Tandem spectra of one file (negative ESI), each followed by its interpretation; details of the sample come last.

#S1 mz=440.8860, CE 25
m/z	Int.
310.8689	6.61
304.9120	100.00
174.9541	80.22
Likely inorganic or metal-containing ion. This scan alone may not settle the call. Eluted at 1411 s.

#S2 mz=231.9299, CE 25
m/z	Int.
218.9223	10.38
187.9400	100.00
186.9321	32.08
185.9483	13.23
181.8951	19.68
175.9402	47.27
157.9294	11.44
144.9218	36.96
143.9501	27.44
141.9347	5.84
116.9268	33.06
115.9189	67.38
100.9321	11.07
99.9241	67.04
Likely inorganic or metal-containing ion. Eluted at 1412 s.

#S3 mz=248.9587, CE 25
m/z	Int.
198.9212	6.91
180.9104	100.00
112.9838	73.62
Likely inorganic or metal-containing ion. The spectrum may be mixed. Eluted at 1412 s.

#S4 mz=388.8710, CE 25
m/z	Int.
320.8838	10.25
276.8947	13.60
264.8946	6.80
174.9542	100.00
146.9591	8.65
Likely inorganic or metal-containing ion. Eluted at 1412 s.

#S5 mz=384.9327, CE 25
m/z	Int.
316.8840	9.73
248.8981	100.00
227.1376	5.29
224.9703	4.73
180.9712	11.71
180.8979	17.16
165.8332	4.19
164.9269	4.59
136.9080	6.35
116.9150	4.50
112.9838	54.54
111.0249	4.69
Likely inorganic or metal-containing ion. Eluted at 1412 s.

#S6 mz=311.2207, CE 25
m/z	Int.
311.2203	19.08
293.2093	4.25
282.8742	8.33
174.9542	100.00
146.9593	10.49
Tentative composition C18H31O4-. The call may need more than this one scan. Some main peaks are unassigned, so the spectrum may be mixed. The spectrum may be mixed. Eluted at 1412 s.

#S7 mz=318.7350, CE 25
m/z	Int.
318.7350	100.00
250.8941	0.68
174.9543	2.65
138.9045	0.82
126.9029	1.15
Likely inorganic or metal-containing ion. Eluted at 1412 s.

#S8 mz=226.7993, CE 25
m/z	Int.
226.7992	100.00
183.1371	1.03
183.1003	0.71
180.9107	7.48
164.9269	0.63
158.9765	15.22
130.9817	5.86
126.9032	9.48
Likely inorganic or metal-containing ion. The spectrum may be mixed. Eluted at 1413 s.

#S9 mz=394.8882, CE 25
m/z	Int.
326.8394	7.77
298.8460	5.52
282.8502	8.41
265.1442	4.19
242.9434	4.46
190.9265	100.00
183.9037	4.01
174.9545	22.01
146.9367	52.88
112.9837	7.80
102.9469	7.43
Likely inorganic or metal-containing ion. Eluted at 1413 s.

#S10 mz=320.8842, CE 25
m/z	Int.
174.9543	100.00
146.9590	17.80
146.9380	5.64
Likely inorganic or metal-containing ion. Eluted at 1413 s.

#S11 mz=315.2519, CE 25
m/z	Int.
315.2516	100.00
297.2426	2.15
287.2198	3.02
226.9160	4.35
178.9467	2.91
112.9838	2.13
Tentative composition C18H35O4-. This scan alone may not settle the call. Eluted at 1413 s.

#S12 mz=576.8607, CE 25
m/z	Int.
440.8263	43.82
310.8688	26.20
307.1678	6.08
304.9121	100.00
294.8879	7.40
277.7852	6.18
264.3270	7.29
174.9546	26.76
Likely inorganic or metal-containing ion. Eluted at 1413 s.

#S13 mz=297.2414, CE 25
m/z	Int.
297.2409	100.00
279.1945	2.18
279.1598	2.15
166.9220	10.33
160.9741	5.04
The ion is C18H33O3-. This scan alone may not settle the call. Eluted at 1413 s.

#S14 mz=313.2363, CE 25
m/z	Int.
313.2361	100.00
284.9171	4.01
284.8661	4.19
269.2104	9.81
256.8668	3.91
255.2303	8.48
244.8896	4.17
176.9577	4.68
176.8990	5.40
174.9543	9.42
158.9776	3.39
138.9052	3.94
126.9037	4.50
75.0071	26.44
Ion C18H33O4-, likely [M-H]- of C18H34O4; structure open. Eluted at 1413 s.

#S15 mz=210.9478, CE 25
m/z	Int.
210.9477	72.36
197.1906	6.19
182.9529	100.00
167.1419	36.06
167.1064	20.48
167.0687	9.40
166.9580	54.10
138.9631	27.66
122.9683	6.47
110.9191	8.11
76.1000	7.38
Likely inorganic or metal-containing ion. Eluted at 1414 s.

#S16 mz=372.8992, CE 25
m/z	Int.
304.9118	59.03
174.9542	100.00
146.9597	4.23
Likely inorganic or metal-containing ion. Eluted at 1414 s.

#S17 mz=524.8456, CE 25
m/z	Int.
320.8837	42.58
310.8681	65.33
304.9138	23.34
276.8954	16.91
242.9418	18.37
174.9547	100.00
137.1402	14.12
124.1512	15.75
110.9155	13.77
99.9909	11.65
Likely inorganic or metal-containing ion. Eluted at 1414 s.

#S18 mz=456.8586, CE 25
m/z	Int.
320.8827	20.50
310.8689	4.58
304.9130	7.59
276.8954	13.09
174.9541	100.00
Likely inorganic or metal-containing ion. Eluted at 1414 s.

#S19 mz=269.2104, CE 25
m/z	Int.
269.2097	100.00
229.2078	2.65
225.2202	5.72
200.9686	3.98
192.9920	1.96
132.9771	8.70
Tentative composition C16H29O3-. This scan alone may not settle the call. Eluted at 1415 s.

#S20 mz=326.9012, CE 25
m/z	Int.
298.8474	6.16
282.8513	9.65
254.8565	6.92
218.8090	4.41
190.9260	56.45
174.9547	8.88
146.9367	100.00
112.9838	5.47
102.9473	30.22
Likely inorganic or metal-containing ion. Eluted at 1415 s.

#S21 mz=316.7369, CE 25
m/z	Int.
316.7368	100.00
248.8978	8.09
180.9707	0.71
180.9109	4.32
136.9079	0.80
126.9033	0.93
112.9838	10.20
Likely inorganic or metal-containing ion. Eluted at 1415 s.

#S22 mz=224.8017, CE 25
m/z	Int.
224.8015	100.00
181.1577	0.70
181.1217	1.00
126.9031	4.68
Likely inorganic or metal-containing ion. This scan alone may not settle the call. Eluted at 1415 s.

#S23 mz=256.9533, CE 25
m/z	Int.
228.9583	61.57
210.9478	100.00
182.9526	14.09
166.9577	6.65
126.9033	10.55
Likely inorganic or metal-containing ion. Eluted at 1415 s.

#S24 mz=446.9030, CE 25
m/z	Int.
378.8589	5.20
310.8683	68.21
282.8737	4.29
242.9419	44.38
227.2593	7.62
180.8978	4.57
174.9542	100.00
Likely inorganic or metal-containing ion. Eluted at 1416 s.

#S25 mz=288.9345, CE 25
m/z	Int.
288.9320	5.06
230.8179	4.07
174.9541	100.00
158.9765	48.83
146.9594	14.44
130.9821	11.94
Likely inorganic or metal-containing ion. Eluted at 1416 s.

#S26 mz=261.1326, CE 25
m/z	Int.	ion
261.1331	49.71	precursor
216.9415	5.70
214.9238	15.72
187.0957	100.00	C9H15O4- loss of C3H6O2
173.9875	4.82
146.9222	7.06
126.9033	37.33
125.0953	41.19	C8H13O-
90.9321	5.69
Tentative composition C12H21O6-. This scan alone may not settle the call. Eluted at 1416 s.

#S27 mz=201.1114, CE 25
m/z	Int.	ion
201.1113	100.00	precursor
183.1006	17.65	C10H15O3- loss of H2O
183.0647	4.03
157.1219	3.15	C9H17O2- loss of CO2
157.0853	10.49	C8H13O3- loss of C2H4O
155.1423	2.49
143.1050	2.70
139.1111	35.38	C9H15O- loss of CH2O3
139.0751	6.49	C8H11O2- loss of C2H6O2
112.9380	12.27
110.9212	2.65
97.0275	3.72
Tentative composition C10H17O4-. Eluted at 1416 s.

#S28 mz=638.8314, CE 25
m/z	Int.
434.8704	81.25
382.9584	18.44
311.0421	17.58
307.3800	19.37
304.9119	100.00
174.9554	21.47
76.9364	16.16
Likely inorganic or metal-containing ion. Eluted at 1416 s.

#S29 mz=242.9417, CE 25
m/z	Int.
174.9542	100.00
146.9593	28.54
Likely inorganic or metal-containing ion. This scan alone may not settle the call. Eluted at 1417 s.

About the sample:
Sample origin: Mus musculus
Acquired on: Thermo Q Exactive Plus Orbitrap
Preparation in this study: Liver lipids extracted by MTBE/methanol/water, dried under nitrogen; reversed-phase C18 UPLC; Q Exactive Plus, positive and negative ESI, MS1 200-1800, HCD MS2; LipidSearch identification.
This injection: method: negative mode, reversed phase C18; genotype: LBP overexpression knock-in (LBP KI/KI); material: liver; treatment: normal diet; time: 16 weeks
Title: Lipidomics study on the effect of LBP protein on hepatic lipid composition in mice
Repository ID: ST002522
